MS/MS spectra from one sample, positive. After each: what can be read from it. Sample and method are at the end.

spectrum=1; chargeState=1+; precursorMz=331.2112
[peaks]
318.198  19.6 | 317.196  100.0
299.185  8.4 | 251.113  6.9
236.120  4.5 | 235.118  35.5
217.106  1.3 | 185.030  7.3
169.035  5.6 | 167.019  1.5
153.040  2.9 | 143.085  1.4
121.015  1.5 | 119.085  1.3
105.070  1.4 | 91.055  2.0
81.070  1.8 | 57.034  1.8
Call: Tentative formulas, best first: C17H31O6+ (61% of fragment height). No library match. It comes off at 1298 s.

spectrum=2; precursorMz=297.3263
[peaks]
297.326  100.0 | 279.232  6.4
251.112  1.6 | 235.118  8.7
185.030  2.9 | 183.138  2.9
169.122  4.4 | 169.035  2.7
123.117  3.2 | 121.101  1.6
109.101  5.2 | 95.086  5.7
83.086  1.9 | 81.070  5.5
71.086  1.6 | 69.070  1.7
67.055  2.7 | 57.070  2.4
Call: By mass alone: 95.086 C7H11+, 83.086 C6H11+, 81.070 C6H9+, 71.086 C5H11+, 69.070 C5H9+, 67.055 C5H7+, 57.070 C4H9+. No confident formula. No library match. It comes off at 1298 s.

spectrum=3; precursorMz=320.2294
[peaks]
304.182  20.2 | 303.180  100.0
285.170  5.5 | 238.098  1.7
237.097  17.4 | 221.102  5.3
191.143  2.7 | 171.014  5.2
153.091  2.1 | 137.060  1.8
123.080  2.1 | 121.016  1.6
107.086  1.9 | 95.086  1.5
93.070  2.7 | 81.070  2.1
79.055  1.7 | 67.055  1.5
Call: Tentative composition C20H31O3+. What was isolated is the M+1 isotope of that ion. It comes off at 1299 s.

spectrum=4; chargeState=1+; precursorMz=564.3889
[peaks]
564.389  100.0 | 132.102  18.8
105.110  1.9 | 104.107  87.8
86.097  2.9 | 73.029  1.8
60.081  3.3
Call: Tentative formulas, best first: C32H54NO7+ (93% of fragment height). Assuming C32H54NO7+: peaks explained: 132.102 C6H14NO2+, 104.107 C5H14NO+. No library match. It comes off at 1299 s.

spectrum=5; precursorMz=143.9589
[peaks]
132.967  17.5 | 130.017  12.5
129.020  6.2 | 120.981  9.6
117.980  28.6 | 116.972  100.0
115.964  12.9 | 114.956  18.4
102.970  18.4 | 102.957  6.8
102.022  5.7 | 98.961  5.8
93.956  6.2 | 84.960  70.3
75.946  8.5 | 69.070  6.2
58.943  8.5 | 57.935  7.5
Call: Reads as inorganic or metal-containing ion. It comes off at 1299 s.

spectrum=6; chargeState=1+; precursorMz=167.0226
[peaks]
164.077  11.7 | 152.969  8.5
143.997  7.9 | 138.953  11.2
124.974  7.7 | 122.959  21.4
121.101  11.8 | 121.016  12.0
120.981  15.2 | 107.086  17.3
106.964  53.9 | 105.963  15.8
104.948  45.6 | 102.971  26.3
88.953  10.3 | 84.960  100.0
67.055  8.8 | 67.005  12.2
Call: Reads as inorganic or metal-containing ion. It comes off at 1299 s.

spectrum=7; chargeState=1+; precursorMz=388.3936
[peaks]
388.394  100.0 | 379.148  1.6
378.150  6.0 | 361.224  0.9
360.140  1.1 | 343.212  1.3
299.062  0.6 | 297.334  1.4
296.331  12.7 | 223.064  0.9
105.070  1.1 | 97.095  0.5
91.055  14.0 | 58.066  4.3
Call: Peaks explained: 296.331 C20H42N+, 91.055 C7H7+, 58.066 C3H8N+. [M]+ of C27H50N; probably N-Benzyldimethylstearyl ammonium, CCCCCCCCCCCCCCCCCC[N+](C)(C)Cc1ccccc1 or a near isomer. Class: Benzene and substituted derivatives. It comes off at 1300 s.
Candidates for C27H50N [M]+, with the chance of each: N-Benzyldimethylstearyl ammonium, CCCCCCCCCCCCCCCCCC[N+](C)(C)Cc1ccccc1 (85%) | other (15%)

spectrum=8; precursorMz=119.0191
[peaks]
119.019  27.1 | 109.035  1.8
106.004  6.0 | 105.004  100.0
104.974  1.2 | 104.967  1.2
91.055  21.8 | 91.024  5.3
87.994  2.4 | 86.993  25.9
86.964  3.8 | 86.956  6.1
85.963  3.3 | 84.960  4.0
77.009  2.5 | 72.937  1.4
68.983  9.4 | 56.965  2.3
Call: Likely magnesium adduct ion: MgC2H7O4+. It comes off at 1301 s.

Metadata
Organism or sample type: Pavona decussata
Instrument: ThermoTM Q-ExactiveTM mass spectrometer
Preparation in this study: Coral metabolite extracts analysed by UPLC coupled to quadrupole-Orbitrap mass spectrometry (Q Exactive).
Material: coral
Data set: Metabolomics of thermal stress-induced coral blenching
